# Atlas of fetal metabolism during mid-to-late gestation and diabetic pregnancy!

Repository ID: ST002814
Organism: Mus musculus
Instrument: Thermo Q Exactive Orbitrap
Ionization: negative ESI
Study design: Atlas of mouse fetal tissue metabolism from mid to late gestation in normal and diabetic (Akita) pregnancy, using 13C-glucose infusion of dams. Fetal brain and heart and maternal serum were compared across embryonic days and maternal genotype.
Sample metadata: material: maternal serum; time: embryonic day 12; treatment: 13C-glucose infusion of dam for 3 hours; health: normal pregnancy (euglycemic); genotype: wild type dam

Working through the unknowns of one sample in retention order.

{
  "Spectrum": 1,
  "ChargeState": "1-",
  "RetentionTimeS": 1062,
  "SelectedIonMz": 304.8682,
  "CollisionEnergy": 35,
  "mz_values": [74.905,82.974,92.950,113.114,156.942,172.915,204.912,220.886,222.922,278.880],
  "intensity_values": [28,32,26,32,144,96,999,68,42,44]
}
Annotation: Likely inorganic or metal-containing ion.

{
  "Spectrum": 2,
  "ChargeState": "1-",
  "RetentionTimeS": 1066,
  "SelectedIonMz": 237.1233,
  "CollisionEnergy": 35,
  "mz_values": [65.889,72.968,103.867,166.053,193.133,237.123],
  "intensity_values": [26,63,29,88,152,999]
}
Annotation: Best ion formula, uncertain: C12H17N2O3-. A better scan would help confirm this.

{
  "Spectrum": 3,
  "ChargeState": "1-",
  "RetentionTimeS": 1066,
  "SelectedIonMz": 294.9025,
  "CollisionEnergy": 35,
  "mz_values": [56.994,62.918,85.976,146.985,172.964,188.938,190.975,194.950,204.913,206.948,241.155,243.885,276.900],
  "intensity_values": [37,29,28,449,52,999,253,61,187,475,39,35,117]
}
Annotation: Likely inorganic or metal-containing ion.

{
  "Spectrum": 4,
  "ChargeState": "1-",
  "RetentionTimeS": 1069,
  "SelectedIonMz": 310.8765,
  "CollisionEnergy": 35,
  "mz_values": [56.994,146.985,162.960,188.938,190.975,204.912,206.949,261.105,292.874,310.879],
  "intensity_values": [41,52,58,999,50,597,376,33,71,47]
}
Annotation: Likely inorganic or metal-containing ion.

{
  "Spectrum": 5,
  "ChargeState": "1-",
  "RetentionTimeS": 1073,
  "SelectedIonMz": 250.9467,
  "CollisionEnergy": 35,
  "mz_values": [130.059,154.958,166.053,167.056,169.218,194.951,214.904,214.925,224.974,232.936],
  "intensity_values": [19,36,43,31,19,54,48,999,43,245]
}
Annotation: Likely inorganic or metal-containing ion.

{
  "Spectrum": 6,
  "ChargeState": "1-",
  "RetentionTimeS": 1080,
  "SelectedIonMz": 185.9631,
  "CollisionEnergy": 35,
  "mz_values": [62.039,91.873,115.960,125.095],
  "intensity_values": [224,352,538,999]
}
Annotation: Likely inorganic or metal-containing ion. A better scan would help confirm this.

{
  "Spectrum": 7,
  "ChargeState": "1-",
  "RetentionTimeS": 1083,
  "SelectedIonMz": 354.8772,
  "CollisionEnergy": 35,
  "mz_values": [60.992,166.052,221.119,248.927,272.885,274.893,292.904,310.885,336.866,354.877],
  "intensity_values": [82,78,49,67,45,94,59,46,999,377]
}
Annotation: Likely inorganic or metal-containing ion.

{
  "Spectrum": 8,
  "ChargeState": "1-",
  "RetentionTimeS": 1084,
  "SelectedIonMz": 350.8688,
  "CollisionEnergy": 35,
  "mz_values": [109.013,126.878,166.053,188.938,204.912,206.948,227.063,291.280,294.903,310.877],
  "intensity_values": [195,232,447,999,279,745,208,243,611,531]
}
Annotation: Likely inorganic or metal-containing ion.

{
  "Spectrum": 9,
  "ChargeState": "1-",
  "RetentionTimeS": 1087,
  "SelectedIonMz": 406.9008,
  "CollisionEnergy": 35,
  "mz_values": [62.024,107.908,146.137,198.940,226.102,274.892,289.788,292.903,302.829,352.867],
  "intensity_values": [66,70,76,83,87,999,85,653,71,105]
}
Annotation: Likely inorganic or metal-containing ion.

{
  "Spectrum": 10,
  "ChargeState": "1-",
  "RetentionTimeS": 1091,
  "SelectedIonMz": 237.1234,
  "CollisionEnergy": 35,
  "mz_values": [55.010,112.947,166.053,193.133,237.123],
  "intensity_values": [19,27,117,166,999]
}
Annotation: Best ion formula, uncertain: C12H17N2O3-.

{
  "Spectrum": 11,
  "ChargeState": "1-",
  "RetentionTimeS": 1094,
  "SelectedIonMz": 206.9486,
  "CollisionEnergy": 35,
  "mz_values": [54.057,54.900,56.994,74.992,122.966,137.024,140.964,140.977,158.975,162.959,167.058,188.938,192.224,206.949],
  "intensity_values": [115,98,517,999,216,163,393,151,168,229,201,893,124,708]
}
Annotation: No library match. Formula: undetermined. Mass differences fit H2O to 188.938, CO2 to 162.959.

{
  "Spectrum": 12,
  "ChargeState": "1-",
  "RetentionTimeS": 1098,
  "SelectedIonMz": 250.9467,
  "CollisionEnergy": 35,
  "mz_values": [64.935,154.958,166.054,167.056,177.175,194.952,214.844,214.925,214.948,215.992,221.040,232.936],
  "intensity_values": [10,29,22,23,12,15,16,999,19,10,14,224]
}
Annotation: Likely inorganic or metal-containing ion.

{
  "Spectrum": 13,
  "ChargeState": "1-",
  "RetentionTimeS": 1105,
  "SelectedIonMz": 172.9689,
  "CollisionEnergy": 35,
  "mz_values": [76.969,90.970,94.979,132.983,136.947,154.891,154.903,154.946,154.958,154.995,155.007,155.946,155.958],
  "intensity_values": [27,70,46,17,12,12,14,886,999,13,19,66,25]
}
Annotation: Likely inorganic or metal-containing ion. The spectrum may be mixed.

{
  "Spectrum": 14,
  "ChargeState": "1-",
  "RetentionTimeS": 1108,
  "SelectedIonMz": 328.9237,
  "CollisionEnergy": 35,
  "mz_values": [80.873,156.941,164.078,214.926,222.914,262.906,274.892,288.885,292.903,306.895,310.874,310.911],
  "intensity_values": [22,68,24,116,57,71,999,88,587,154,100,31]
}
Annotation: Likely inorganic or metal-containing ion.

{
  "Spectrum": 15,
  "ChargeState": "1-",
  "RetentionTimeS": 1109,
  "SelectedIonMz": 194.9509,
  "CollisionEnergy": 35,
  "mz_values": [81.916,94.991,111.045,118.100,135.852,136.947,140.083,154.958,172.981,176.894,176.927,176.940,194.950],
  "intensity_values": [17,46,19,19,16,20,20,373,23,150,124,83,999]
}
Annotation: Likely inorganic or metal-containing ion. The spectrum may be mixed.
